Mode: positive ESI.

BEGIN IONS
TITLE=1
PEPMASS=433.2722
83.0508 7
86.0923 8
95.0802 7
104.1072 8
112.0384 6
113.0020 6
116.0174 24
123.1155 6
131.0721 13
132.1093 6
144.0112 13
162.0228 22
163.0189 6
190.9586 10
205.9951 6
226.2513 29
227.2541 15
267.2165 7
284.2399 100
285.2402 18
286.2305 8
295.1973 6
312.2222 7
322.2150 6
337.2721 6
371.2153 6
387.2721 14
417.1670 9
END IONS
By mass alone: 123.1155 C9H15+, 112.0384 C5H6NO2+. Observed at 6.6 min.

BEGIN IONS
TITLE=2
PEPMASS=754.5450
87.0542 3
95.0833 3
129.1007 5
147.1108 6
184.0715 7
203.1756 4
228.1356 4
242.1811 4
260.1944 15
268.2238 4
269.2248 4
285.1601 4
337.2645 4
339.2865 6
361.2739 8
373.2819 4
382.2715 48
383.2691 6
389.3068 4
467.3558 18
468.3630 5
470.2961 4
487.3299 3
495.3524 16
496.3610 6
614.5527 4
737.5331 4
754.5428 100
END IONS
By mass alone: 147.1108 C6H15N2O2+, 87.0542 C3H7N2O+. Observed at 6.6 min.

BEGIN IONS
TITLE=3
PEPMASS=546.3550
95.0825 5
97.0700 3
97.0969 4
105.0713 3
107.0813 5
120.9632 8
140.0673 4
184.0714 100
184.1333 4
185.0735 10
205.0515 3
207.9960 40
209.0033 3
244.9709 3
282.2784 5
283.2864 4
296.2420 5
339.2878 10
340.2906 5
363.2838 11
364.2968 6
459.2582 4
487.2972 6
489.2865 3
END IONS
A weak lead: LPC 20:3, C28H52NO7P, [M+H]+. Confidence 0.58. Observed at 6.7 min.
Peak formulas, by exact mass: 339.2878 C21H39O3+ | 282.2784 C18H36NO+

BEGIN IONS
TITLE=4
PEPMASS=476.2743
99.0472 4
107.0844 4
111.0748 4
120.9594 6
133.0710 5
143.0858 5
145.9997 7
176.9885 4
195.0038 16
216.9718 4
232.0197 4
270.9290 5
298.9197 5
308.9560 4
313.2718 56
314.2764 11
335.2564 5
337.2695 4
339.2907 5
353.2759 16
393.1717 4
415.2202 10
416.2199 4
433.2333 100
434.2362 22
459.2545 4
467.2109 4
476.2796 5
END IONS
Composition C21H44NNaO7P+; not identified further. This scan alone may not settle the call. Observed at 6.7 min.

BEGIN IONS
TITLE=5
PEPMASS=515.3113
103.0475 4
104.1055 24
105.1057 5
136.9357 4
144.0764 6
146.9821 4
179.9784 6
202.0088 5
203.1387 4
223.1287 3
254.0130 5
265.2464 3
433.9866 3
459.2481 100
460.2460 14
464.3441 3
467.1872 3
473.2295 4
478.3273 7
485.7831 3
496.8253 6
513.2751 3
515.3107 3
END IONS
Precursor loses C4H8 to 459.2481. By mass alone: 104.1055 C5H14NO+. Commonly read as 104.1055 (choline), though other structures fit. Observed at 6.8 min.

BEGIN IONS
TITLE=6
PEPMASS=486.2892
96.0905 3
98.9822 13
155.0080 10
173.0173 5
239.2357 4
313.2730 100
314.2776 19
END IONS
Probably LPG 16:0, C22H45O9P, as [M+H]+. What was isolated is the M+1 isotope of that ion. Confidence 0.73. Observed at 6.8 min.

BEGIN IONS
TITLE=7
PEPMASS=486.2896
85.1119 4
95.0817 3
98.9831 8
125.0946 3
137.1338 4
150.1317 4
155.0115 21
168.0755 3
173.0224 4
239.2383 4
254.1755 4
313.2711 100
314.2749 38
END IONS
Probably LPG 16:0, C22H45O9P, as [M+H]+. What was isolated is the M+1 isotope of that ion. Confidence 0.73. Observed at 6.8 min.

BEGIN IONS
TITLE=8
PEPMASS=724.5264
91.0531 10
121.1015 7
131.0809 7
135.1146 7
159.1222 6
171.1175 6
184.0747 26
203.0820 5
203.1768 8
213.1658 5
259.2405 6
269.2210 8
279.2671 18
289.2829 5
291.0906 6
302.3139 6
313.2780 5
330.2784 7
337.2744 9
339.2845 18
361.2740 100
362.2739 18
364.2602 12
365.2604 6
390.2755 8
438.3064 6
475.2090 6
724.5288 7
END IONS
Likely formula C41H74NO7P ([M+H]+, ion C41H75NO7P+). Likely class: Glycerophospholipids. Confidence 0.95. Observed at 6.8 min.
Peak formulas, by exact mass: 724.5288 C41H75NO7P+ (precursor) | 361.2740 C26H35N+• | 330.2784 C22H36NO+ | 279.2671 C19H35O+ | 259.2405 C19H31+ | 203.1768 C15H23+ | 203.0820 C9H16O3P+ | 91.0531 C7H7+

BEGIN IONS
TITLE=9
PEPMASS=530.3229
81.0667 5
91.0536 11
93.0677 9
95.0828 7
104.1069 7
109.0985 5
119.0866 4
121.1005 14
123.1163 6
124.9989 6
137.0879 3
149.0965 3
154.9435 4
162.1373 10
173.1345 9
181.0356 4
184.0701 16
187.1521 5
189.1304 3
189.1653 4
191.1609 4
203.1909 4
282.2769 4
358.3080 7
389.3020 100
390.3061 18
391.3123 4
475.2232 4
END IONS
Composition C27H49NO7P+; not identified further. Likely class: Glycerophospholipids. This scan alone may not settle the call. Confidence 0.97. Observed at 6.9 min.
Peak formulas, by exact mass: 389.3020 C25H41O3+ | 358.3080 C24H40NO+ | 282.2769 C18H36NO+ | 124.9989 C2H6O4P+ | 123.1163 C9H15+ | 121.1005 C9H13+ | 104.1069 C5H14NO+ | 91.0536 C7H7+

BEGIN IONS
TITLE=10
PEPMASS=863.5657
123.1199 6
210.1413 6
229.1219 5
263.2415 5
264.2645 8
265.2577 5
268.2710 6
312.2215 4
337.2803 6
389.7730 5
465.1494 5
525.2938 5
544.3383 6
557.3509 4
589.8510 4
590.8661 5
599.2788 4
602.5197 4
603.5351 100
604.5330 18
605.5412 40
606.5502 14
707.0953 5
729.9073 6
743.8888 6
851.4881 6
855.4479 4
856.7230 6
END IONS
Ion formula probably C45H84O13P+. This scan alone may not settle the call. Observed at 7.0 min.

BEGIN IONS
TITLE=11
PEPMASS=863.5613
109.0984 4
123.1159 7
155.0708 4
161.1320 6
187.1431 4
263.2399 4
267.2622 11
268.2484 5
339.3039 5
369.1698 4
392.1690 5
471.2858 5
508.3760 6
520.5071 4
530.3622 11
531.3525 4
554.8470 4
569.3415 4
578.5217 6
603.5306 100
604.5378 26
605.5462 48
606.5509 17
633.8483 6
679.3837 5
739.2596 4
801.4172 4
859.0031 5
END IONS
Probably PI 36:2, C45H83O13P, as [M+H]+. Confidence 0.75. Observed at 7.0 min.
Peak formulas, by exact mass: 605.5462 C39H73O4+ | 604.5378 C39H72O4+• | 603.5306 C39H71O4+ | 339.3039 C25H39+ | 161.1320 C12H17+ | 123.1159 C9H15+

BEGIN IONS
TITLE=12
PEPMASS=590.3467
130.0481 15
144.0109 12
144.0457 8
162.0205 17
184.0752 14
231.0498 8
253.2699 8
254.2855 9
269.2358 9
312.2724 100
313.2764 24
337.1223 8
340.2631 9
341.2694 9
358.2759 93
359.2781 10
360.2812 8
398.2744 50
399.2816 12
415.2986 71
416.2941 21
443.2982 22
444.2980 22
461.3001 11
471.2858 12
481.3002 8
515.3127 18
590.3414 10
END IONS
Likely formula C28H51N3O8S ([M+H]+, ion C28H52N3O8S+). Confidence 0.88. Observed at 7.0 min.
Peak formulas, by exact mass: 590.3414 C28H52N3O8S+ (precursor) | 515.3127 C26H47N2O6S+ | 471.2858 C24H43N2O5S+ | 461.3001 C23H45N2O5S+ | 443.2982 C24H43O7+ | 416.2941 C26H42NOS+ | 415.2986 C27H43OS+ | 398.2744 C21H38N2O5+• | 358.2759 C20H40NO2S+ | 340.2631 C20H38NOS+ | 162.0205 C5H8NO3S+ | 144.0457 C6H10NOS+ | 144.0109 C5H6NO2S+ | 130.0481 C5H8NO3+

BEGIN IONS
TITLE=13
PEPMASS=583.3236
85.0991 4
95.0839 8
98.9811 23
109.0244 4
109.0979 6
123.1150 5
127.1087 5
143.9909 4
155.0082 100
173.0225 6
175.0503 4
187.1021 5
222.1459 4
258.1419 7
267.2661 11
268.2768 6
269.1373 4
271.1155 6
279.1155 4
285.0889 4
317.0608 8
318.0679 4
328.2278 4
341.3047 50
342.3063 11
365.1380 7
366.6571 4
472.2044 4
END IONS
Ion formula probably C32H48NaO8+. This scan alone may not settle the call. Confidence 0.81. Observed at 7.1 min.
Peak formulas, by exact mass: 317.0608 C14H14NaO7+ | 271.1155 C13H19O6+ | 269.1373 C14H21O5+ | 267.2661 C18H35O+ | 123.1150 C9H15+ | 109.0244 C4H6NaO2+ | 95.0839 C7H11+

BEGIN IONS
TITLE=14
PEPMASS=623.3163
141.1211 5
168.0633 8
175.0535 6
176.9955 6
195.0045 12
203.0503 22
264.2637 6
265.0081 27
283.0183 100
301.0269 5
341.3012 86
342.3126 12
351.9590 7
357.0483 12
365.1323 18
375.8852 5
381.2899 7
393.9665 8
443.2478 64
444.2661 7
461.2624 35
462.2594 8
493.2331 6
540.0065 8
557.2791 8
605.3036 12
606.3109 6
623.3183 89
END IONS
Precursor loses H2O to 605.3036, C6H10O5 to 461.2624. Observed at 7.1 min.

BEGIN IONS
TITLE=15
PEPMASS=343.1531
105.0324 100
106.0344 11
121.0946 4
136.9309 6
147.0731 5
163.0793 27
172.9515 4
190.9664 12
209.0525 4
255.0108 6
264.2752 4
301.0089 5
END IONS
[M+H]+ of C20H22O5; a weak lead is Di(propylene glycol) dibenzoate, CC(COCC(C)OC(=O)c1ccccc1)OC(=O)c1ccccc1 or something close to it. This scan alone may not settle the call. Confidence 0.61. Observed at 7.1 min.
Peak formulas, by exact mass: 105.0324 C7H5O+
Chance of each structure for C20H22O5 [M+H]+: 0.42 Di(propylene glycol) dibenzoate, CC(COCC(C)OC(=O)c1ccccc1)OC(=O)c1ccccc1 | 0.12 3-(2-benzoyloxypropoxy)propyl benzoate, CC(COCCCOC(=O)c1ccccc1)OC(=O)c1ccccc1 | 0.08 2-(2-benzoyloxypropoxy)propyl benzoate, CC(COC(=O)c1ccccc1)OCC(C)OC(=O)c1ccccc1 | 0.07 3-(3-benzoyloxypropoxy)propyl benzoate, O=C(OCCCOCCCOC(=O)c1ccccc1)c1ccccc1 | 0.31 something else

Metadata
Organism or sample type: Homo sapiens
Instrument: maXis
Run details: material: sputum; clinical group: cystic fibrosis; method: Bruker maXis Impact II, C18 reversed-phase LC-MS/MS; extract: ethyl acetate and methanol
Dataset: Longitudinal CF Sputum Samples
